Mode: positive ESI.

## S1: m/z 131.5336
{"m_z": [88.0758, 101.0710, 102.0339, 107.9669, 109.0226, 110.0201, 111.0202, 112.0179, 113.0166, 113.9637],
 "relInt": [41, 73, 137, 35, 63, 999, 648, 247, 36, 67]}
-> No formula scored well. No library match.

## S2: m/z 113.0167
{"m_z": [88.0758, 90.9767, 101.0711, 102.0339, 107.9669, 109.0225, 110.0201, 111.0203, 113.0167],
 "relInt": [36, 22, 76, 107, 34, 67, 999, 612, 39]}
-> No formula scored well. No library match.

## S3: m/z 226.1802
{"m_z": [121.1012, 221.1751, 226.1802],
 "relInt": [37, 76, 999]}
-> Composition C13H24NO2+; not identified further. This scan alone may not settle the call.

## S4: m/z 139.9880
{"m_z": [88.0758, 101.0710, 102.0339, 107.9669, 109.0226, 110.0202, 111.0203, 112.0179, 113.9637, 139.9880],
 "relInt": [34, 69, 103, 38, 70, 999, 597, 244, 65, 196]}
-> No formula scored well. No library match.

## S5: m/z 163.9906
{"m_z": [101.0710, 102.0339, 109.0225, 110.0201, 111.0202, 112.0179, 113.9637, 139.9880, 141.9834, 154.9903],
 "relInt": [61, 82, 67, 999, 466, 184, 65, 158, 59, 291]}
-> No formula scored well. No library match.

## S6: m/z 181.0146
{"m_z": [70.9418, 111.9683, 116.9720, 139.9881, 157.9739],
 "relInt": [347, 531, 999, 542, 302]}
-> Reads as inorganic or metal-containing ion. Confidence 0.80.

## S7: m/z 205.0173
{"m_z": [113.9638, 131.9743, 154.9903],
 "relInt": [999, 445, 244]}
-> Reads as inorganic or metal-containing ion. Confidence 0.80.

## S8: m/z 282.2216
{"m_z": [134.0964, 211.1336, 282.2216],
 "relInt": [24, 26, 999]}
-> Composition C20H28N+; not identified further. This scan alone may not settle the call.

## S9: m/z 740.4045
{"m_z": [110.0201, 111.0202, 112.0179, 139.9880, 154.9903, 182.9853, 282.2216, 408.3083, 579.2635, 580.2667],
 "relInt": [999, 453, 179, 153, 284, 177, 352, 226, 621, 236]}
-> No formula scored well. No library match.

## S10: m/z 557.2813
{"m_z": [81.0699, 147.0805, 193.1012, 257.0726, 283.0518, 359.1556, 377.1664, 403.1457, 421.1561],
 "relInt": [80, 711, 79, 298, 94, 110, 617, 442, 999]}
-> Tentative formulas, best first: C34H38FN2O4+ (score 0.62, explains 100%); C35H42O4P+ (score 0.17, explains 100%); C25H41N4O10+ (score 0.15, explains 100%). The first would be C34H37FN2O4 as [M+H]+. Under C34H38FN2O4+: fragments: 421.1561 C24H22FN2O4+, 403.1457 C24H20FN2O3+, 377.1664 C23H22FN2O2+, 359.1556 C23H20FN2O+, 283.0518 C15H8FN2O3+, 257.0726 C14H10FN2O2+, 193.1012 C15H13+, 147.0805 C10H11O+, 81.0699 C6H9+. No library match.

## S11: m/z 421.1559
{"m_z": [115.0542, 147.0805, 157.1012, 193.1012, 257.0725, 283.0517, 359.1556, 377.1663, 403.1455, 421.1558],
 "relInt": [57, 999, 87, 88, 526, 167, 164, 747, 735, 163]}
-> Precursor loses H2O to 403.1455, CO2 to 377.1663. Tentative formulas, best first: C25H26O4P+ (score 0.54, explains 100%); C15H25N4O10+ (score 0.37, explains 100%). Under C25H26O4P+: peaks explained: 403.1455 C25H24O3P+, 283.0517 C16H12O3P+, 193.1012 C15H13+, 157.1012 C12H13+, 147.0805 C10H11O+, 115.0542 C9H7+. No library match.

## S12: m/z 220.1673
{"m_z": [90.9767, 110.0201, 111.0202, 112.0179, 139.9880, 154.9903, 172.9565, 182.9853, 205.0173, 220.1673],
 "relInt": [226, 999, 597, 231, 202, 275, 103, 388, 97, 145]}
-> No formula scored well. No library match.

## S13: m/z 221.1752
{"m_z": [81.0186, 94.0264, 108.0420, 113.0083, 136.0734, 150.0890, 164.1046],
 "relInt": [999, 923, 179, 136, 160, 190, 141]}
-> Tentative formulas, best first: C11H25O4+ (score 0.36, explains 91%). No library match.

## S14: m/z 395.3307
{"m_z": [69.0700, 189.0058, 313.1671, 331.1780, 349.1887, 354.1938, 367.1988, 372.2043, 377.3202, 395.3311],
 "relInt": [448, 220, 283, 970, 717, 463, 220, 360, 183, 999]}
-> Composition C28H43O+; not identified further. Another ion of the same compound would help confirm this. Much of the strong signal is not assigned to this ion.

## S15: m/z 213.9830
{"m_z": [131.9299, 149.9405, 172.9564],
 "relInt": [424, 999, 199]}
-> Reads as inorganic or metal-containing ion. Confidence 0.80.

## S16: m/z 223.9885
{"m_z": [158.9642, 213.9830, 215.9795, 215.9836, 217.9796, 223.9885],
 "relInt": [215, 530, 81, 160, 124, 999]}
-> Reads as inorganic or metal-containing ion. Confidence 0.65.

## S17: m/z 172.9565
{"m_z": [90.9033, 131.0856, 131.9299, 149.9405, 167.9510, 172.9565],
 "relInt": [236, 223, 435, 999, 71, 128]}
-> Reads as inorganic or metal-containing ion. Confidence 0.80.

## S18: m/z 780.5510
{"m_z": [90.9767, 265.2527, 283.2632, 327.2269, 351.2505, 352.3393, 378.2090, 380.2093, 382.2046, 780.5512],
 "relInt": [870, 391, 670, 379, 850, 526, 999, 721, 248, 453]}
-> Composition C42H80NNaO8P+; not identified further. This scan alone may not settle the call.

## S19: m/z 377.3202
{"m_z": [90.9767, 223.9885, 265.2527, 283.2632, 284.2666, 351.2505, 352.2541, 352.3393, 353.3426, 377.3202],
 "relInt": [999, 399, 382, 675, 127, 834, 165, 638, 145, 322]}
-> Composition C28H41+; not identified further. This scan alone may not settle the call. Much of the strong signal is not assigned to this ion.

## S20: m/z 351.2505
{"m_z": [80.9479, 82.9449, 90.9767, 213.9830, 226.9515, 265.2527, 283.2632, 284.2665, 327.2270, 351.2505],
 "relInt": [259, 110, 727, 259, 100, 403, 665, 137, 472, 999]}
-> Best ion formula, uncertain: C19H36NaO4+. This scan alone may not settle the call.

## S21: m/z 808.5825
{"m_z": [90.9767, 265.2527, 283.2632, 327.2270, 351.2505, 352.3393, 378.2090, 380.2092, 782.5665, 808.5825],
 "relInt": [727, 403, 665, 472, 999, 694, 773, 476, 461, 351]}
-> Best ion formula, uncertain: C44H84NNaO8P+. This scan alone may not settle the call.

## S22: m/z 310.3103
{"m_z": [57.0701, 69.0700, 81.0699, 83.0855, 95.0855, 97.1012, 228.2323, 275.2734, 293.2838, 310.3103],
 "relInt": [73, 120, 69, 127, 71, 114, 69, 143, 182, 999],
 "assignment": ["C4H9+", "C5H9+", "C6H9+", "C6H11+", "C7H11+", "C7H13+", "C14H30NO+", "C20H35+", "C20H37O+", "C20H40NO+ (precursor)"]}
-> Probably FA 20:1 amide, C20H39NO, as [M+H]+. Confidence 0.72.

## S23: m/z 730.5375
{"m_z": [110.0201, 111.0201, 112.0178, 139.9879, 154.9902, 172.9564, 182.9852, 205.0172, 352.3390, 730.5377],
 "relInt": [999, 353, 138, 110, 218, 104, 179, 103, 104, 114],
 "assignment": ["", "C2H8O3P+", "", "", "C6H4O3P+", "", "C7H4O4P+", "", "", "C40H77NO8P+ (precursor)"]}
-> Ion C40H77NO8P+, likely [M+H]+ of C40H76NO8P; structure open. Class: Glycerophospholipids. This scan alone may not settle the call. Confidence 0.75.

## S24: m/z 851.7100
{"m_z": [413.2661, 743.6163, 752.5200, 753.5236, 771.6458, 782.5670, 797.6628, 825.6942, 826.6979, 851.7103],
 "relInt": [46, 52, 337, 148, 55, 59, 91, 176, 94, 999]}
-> Composition C53H96NaO6+; not identified further. This scan alone may not settle the call.

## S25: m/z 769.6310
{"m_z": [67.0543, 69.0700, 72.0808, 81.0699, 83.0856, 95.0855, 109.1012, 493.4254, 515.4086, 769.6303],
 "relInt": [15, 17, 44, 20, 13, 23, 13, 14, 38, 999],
 "assignment": ["C5H7+", "C5H9+", "", "C6H9+", "C6H11+", "C7H11+", "C8H13+", "C31H57O4+", "", "C47H86NaO6+ (precursor)"]}
-> Composition C47H86NaO6+; not identified further. Class: Glycerolipids. Confidence 0.99.

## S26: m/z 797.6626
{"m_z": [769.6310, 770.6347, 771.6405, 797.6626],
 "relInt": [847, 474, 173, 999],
 "assignment": ["C47H86NaO6+", "", "", "C49H90NaO6+ (precursor)"]}
-> Ion C49H90NaO6+, likely [M+Na]+ of C49H90O6; structure open. Class: Glycerolipids. This scan alone may not settle the call. Confidence 0.92.

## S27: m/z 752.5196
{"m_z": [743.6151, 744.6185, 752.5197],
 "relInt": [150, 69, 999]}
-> Composition C40H76NNaO8P+; not identified further. This scan alone may not settle the call.

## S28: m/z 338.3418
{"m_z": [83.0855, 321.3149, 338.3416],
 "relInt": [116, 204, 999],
 "assignment": ["C6H11+", "C22H41O+", "C22H44NO+ (precursor)"]}
-> Composition C22H44NO+; not identified further. This scan alone may not settle the call. Confidence 0.98.

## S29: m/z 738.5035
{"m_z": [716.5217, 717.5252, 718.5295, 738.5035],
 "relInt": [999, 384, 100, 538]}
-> Composition C39H74NNaO8P+; not identified further. This scan alone may not settle the call. Much of the strong signal is not assigned to this ion.

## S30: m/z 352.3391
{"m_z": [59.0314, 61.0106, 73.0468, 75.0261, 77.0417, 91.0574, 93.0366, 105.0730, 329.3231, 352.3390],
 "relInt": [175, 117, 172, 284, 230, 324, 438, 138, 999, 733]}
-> No formula scored well. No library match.

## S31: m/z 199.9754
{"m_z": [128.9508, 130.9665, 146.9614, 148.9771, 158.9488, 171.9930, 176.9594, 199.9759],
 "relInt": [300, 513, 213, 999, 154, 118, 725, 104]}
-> Reads as inorganic or metal-containing ion. Confidence 0.80.

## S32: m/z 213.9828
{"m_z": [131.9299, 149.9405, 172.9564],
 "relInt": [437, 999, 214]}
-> Reads as inorganic or metal-containing ion. Confidence 0.80.

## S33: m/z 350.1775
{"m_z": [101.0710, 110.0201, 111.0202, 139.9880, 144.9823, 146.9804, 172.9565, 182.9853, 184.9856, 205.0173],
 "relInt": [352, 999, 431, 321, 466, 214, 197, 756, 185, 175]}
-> No formula scored well. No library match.

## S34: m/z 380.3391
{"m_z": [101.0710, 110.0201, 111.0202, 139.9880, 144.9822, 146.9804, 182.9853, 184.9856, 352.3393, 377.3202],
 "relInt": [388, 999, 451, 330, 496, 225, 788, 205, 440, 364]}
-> Composition C28H43+; not identified further. The selected precursor is its M+1 isotope peak.
